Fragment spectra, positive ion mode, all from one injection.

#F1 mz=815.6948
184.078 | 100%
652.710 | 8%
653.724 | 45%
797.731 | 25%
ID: Ion formula probably C47H96N2O6P+. Some main peaks are unassigned, so the spectrum may be mixed. tR 59.2 min.

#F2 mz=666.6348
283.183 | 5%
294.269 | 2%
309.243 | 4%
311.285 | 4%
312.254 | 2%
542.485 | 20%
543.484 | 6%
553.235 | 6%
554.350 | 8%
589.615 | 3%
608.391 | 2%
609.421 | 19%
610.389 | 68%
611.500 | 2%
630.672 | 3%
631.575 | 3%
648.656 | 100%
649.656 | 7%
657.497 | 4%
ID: Ion formula probably C42H84NO4+. Some main peaks are unassigned, so the spectrum may be mixed. tR 59.5 min.

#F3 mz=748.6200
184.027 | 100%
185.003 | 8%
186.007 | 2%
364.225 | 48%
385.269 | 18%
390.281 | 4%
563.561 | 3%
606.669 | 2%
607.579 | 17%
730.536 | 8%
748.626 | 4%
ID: Ion formula probably C42H87NO7P+. A better scan would help confirm this. tR 59.5 min.

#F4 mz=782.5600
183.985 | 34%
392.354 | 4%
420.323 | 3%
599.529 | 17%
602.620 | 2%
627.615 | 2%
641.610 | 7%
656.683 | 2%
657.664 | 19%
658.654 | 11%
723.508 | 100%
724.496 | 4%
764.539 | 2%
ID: A weak lead: PC O-34:2;O, C42H82NO8P, [M+Na]+. A better scan would help confirm this. tR 59.5 min.
Peak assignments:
  641.610: C40H81O5+ (loss of C2HNNaO3P)

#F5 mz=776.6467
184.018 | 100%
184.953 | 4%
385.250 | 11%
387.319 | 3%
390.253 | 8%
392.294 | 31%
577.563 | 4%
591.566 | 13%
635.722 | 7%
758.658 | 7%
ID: Ion formula probably C44H91NO7P+. A better scan would help confirm this. Some main peaks are unassigned, so the spectrum may be mixed. tR 59.7 min.

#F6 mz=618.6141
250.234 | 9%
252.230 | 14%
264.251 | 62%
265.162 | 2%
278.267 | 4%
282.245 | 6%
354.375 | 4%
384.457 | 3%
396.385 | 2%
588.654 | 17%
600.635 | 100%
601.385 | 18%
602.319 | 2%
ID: The ion is C41H80NO2+. A better scan would help confirm this. Some main peaks are unassigned, so the spectrum may be mixed. tR 59.7 min.

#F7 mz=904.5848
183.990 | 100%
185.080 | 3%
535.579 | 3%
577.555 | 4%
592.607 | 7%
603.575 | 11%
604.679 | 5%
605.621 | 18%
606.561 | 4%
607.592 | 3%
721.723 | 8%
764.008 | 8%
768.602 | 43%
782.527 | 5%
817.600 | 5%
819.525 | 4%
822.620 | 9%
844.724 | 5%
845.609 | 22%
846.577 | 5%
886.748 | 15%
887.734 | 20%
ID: A weak lead: PI 38:4, C47H83O13P, [M+NH4]+. A better scan would help confirm this. tR 59.7 min.
Peak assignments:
  605.621: C41H81O2+
  782.527: C43H77NO9P+ (loss of C4H10O4)
  846.577: C45H85NO11P+ (loss of C2H2O2)

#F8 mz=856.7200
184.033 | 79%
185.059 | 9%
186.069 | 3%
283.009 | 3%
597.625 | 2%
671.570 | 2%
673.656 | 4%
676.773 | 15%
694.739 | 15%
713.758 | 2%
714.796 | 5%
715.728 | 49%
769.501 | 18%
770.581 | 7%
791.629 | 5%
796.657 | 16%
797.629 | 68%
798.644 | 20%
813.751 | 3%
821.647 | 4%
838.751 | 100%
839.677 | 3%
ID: Ion formula probably C50H98NO9+. A better scan would help confirm this. Some main peaks are unassigned, so the spectrum may be mixed. tR 59.8 min.

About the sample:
Sample origin: Homo sapiens
Mass spectrometer: LTQ Orbitrap Velos
Preparation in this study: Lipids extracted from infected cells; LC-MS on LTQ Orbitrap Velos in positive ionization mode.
Dose: MOI 5
Treatment: icSARS-CoV delta ORF6 mutant infection
Strain: 2B4
Material: cells
Method: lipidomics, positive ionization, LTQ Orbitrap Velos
Time: 36 h post-infection
Dataset: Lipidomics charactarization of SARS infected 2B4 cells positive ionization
